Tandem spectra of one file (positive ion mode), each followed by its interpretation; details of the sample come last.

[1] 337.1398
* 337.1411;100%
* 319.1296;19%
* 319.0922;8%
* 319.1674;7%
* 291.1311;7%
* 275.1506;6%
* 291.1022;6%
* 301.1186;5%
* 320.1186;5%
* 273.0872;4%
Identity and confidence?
Likely formula C16H20N2O6 ([M+H]+, ion C16H21N2O6+). Eluted at 1.8 min.

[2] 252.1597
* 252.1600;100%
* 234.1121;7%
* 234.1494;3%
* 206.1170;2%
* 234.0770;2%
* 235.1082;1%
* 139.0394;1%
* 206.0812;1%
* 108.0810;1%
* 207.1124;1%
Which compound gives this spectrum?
Best ion formula, uncertain: C14H22NO3+. Eluted at 1.8 min.
Structure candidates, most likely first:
  0.07 3-(6-tert-butyl-1-ethyl-2-oxo-3-pyridinyl)propanoic acid, CCn1c(C(C)(C)C)ccc(CCC(=O)O)c1=O as [M+H]+
  0.05 Fuzanin I, CC(O)CCC=CC1OC(=O)N2CCC(O)C(C)C12 as [M+H-H2O]+
  0.88 none of these
Peaks:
  108.0810 = C7H10N+ (C7H12O3 lost)
  139.0394 = C7H7O3+ (C7H15N lost)
  206.1170 = C12H16NO2+ (C2H6O lost)
  234.1494 = C14H20NO2+ (H2O lost)
  252.1600 = C14H22NO3+ (precursor)

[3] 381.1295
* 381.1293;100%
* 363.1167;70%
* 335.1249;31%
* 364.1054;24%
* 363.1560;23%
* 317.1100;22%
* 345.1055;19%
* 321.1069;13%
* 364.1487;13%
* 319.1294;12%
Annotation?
The ion is C17H21N2O8+. Eluted at 1.8 min.

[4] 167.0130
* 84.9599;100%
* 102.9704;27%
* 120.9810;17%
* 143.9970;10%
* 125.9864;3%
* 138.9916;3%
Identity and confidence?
Reads as inorganic or metal-containing ion. Eluted at 1.8 min.

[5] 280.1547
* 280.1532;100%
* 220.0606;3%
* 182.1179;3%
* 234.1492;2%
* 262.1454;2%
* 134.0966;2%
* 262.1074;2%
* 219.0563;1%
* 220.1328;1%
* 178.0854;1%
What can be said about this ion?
The ion is C15H22NO4+. Eluted at 1.9 min.

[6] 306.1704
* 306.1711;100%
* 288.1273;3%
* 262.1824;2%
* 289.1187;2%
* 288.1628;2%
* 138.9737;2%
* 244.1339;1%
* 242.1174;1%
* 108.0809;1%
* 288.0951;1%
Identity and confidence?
The ion is C17H24NO4+. This scan alone may not settle the call. Eluted at 1.9 min.

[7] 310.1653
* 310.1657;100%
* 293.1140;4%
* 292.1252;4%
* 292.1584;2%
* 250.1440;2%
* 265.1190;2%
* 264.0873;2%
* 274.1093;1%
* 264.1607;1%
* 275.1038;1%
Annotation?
The ion is C16H24NO5+. Another ion of the same compound would help confirm this. Eluted at 1.9 min.

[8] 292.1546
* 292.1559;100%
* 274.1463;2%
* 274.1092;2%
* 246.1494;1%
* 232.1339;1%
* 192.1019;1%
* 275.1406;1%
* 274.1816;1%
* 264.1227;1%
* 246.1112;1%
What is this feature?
The ion is C16H22NO4+. Eluted at 1.9 min.

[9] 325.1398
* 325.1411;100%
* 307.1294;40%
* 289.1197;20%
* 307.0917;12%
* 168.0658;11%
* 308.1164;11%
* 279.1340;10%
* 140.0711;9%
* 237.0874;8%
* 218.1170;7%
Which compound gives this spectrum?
Likely formula C15H20N2O6 ([M+H]+, ion C15H21N2O6+). Eluted at 1.9 min.
Peaks:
  140.0711 = C7H10NO2+ (C8H11NO4 lost)
  168.0658 = C8H10NO3+ (C7H11NO3 lost)
  218.1170 = C13H16NO2+ (C2H5NO4 lost)
  237.0874 = C11H13N2O4+ (C4H8O2 lost)
  279.1340 = C14H19N2O4+ (CH2O2 lost)
  307.1294 = C15H19N2O5+ (H2O lost)
  325.1411 = C15H21N2O6+ (precursor)

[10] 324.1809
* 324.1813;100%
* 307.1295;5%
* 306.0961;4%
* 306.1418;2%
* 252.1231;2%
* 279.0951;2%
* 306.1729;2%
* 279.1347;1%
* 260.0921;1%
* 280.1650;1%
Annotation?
Best ion formula, uncertain: C17H26NO5+. Eluted at 1.9 min.

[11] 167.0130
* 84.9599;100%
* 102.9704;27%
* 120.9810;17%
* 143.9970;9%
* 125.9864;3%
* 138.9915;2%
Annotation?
Reads as inorganic or metal-containing ion. Eluted at 1.9 min.

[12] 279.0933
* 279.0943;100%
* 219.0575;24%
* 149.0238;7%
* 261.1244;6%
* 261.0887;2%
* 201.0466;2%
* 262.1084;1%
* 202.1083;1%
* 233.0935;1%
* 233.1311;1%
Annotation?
Best ion formula, uncertain: C18H16OP+. Eluted at 2.0 min.

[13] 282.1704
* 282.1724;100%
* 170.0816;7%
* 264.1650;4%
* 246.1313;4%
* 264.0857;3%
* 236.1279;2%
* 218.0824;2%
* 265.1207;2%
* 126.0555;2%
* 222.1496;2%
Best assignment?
Neutral losses: C2H6O to 236.1279, C2H4O2 to 222.1496. By mass alone: 170.0816 C8H12NO3+, 126.0555 C6H8NO2+. No formula scored well. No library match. Eluted at 2.0 min.

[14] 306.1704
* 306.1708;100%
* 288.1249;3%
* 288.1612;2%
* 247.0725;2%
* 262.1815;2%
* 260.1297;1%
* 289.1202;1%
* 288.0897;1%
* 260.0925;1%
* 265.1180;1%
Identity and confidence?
Best ion formula, uncertain: C17H24NO4+. Eluted at 2.0 min.

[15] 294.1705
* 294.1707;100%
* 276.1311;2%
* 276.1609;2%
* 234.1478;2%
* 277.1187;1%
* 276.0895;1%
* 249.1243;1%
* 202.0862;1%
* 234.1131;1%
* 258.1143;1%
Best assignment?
Best ion formula, uncertain: C16H24NO4+. Eluted at 2.0 min.

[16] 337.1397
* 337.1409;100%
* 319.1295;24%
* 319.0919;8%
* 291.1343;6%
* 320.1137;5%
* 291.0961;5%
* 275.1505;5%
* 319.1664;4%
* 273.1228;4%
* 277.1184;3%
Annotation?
Best ion formula, uncertain: C16H21N2O6+. Eluted at 2.0 min.
Peaks:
  273.1228 = C15H17N2O3+ (CH2O2 + H2O lost)
  277.1184 = C14H17N2O4+ (C2H4O2 lost)
  291.1343 = C15H19N2O4+ (CH2O2 lost)
  319.1295 = C16H19N2O5+ (H2O lost)
  320.1137 = C16H18NO6+ (NH3 lost)
  337.1409 = C16H21N2O6+ (precursor)

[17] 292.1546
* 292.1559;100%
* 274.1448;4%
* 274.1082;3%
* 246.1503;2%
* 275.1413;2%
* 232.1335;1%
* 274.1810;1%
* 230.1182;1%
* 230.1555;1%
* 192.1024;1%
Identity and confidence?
The ion is C16H22NO4+. Eluted at 2.0 min.

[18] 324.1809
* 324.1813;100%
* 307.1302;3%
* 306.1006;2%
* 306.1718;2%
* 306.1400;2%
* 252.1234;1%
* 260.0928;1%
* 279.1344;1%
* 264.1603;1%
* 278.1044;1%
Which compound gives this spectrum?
Best ion formula, uncertain: C17H26NO5+. This scan alone may not settle the call. Eluted at 2.0 min.

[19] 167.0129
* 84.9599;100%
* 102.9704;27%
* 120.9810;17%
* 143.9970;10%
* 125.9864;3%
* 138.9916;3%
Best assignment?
Reads as inorganic or metal-containing ion. Eluted at 2.0 min.

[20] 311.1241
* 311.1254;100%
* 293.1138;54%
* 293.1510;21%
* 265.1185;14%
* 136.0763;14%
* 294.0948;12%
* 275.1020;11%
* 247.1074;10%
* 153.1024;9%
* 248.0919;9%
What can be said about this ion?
Likely formula C14H18N2O6 ([M+H]+, ion C14H19N2O6+). Eluted at 2.1 min.
Peaks:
  136.0763 = C8H10NO+ (C6H9NO5 lost)
  153.1024 = C8H13N2O+ (C6H6O5 lost)
  247.1074 = C13H15N2O3+ (CH2O2 + H2O lost)
  248.0919 = C13H14NO4+ (CH5NO2 lost)
  265.1185 = C13H17N2O4+ (CH2O2 lost)
  275.1020 = C14H15N2O4+ (2 H2O lost)
  293.1138 = C14H17N2O5+ (H2O lost)
  311.1254 = C14H19N2O6+ (precursor)

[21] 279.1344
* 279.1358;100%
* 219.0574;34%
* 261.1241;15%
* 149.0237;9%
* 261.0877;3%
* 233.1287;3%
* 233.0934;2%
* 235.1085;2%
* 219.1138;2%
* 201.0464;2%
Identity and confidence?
The ion is C14H19N2O4+. This scan alone may not settle the call. Eluted at 2.1 min.

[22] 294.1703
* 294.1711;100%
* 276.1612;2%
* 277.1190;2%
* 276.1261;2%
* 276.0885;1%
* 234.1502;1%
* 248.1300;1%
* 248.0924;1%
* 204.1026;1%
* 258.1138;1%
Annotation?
The ion is C16H24NO4+. This scan alone may not settle the call. Eluted at 2.1 min.

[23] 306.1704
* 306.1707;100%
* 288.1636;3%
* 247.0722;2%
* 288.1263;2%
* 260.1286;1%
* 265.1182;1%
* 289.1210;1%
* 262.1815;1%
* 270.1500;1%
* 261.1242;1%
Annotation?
Best ion formula, uncertain: C17H24NO4+. Eluted at 2.1 min.

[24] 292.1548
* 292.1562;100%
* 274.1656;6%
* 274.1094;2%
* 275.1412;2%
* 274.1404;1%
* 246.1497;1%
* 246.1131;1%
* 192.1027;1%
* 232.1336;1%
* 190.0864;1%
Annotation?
Likely formula C16H21NO4 ([M+H]+, ion C16H22NO4+). Eluted at 2.1 min.

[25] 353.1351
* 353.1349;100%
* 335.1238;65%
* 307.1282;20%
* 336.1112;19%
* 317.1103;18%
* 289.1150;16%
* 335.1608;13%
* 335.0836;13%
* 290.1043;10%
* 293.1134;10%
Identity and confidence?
Best ion formula, uncertain: C16H21N2O7+. Eluted at 2.1 min.
Peaks:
  289.1150 = C12H19NO7+•
  293.1134 = C14H17N2O5+ (C2H4O2 lost)
  307.1282 = C15H19N2O5+ (CH2O2 lost)
  335.1238 = C16H19N2O6+ (H2O lost)
  353.1349 = C16H21N2O7+ (precursor)

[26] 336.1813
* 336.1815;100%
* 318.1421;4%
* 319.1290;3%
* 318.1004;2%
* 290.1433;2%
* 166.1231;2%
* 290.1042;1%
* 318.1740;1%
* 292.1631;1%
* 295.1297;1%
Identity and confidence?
Best ion formula, uncertain: C18H26NO5+. This scan alone may not settle the call. Eluted at 2.1 min.

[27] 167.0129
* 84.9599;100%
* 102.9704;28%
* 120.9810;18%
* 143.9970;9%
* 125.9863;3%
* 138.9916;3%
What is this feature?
Reads as inorganic or metal-containing ion. Eluted at 2.2 min.

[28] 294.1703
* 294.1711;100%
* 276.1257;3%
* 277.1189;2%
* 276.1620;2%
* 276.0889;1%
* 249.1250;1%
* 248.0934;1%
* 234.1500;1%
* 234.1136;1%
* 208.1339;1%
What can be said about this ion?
Best ion formula, uncertain: C16H24NO4+. Eluted at 2.2 min.

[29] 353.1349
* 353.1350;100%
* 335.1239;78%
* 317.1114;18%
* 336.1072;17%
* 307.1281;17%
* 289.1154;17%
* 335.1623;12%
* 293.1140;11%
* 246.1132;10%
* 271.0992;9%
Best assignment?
Best ion formula, uncertain: C16H21N2O7+. Eluted at 2.2 min.
Peaks:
  246.1132 = C14H16NO3+ (C2H5NO4 lost)
  289.1154 = C12H19NO7+•
  293.1140 = C14H17N2O5+ (C2H4O2 lost)
  307.1281 = C15H19N2O5+ (CH2O2 lost)
  335.1239 = C16H19N2O6+ (H2O lost)
  336.1072 = C16H18NO7+ (NH3 lost)
  353.1350 = C16H21N2O7+ (precursor)

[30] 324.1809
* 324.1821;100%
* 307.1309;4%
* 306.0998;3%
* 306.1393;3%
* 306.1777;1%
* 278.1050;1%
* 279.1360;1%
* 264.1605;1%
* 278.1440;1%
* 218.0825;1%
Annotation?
Best ion formula, uncertain: C17H26NO5+. This scan alone may not settle the call. Eluted at 2.2 min.

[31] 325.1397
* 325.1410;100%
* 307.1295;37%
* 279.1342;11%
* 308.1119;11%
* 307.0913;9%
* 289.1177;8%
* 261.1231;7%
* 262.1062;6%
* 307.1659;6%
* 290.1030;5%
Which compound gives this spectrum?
Likely formula C15H20N2O6 ([M+H]+, ion C15H21N2O6+). Eluted at 2.2 min.
Peaks:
  261.1231 = C14H17N2O3+ (CH2O2 + H2O lost)
  279.1342 = C14H19N2O4+ (CH2O2 lost)
  289.1177 = C15H17N2O4+ (2 H2O lost)
  290.1030 = C15H16NO5+ (H2O + NH3 lost)
  307.1295 = C15H19N2O5+ (H2O lost)
  325.1410 = C15H21N2O6+ (precursor)

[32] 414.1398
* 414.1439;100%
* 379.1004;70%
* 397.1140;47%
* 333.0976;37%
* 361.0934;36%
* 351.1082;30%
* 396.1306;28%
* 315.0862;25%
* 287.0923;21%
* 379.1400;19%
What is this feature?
Neutral losses: NH3 to 397.1140, H2O to 396.1306. No formula scored well. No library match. Eluted at 2.2 min.

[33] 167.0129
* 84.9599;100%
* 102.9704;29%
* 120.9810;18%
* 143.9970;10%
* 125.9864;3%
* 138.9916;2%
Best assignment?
Reads as inorganic or metal-containing ion. Eluted at 2.3 min.

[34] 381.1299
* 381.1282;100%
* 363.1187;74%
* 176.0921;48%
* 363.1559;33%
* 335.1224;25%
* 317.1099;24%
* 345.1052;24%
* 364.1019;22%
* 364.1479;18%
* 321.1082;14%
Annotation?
Best ion formula, uncertain: C17H21N2O8+. This scan alone may not settle the call. Eluted at 2.3 min.

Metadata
MS platform: Q Exactive
Study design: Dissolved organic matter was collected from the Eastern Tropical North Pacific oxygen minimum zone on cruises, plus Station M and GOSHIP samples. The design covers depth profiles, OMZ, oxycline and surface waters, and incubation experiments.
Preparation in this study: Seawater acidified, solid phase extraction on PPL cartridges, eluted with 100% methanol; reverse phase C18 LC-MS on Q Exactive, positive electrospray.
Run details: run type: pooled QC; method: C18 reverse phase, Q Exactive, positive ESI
Title: Lab ETNP 2017 and 2018
Repository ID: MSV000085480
